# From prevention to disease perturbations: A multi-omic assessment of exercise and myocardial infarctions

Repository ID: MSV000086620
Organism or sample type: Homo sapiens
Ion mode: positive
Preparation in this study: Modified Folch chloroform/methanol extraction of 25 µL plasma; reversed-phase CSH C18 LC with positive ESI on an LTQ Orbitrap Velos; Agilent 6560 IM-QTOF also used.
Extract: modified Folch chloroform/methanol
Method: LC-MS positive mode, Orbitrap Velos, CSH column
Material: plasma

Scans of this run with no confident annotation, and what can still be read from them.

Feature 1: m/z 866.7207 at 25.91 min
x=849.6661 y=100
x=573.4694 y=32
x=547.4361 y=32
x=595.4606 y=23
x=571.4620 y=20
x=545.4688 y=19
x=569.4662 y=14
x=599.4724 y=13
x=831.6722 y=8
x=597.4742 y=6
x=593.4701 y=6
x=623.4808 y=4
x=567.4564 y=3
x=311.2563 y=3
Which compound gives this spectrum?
Best ion formula, uncertain: C55H96NO6+.

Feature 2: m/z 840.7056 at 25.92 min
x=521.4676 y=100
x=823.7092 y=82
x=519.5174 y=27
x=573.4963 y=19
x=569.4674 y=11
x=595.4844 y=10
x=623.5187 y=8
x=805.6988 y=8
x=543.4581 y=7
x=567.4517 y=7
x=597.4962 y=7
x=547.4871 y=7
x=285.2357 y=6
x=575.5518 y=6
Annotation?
Best ion formula, uncertain: C53H94NO6+. A better scan would help confirm this.

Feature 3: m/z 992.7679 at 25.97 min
x=647.5605 y=100 <C41H75O5+>
x=975.7998 y=26
x=671.5518 y=22
x=695.5466 y=6
x=649.5229 y=4
x=337.3012 y=3
x=645.6278 y=3
x=385.2986 y=2
x=932.8198 y=2
x=311.2567 y=2
x=361.3144 y=2
Which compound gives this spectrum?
Best ion formula, uncertain: C65H102NO6+.
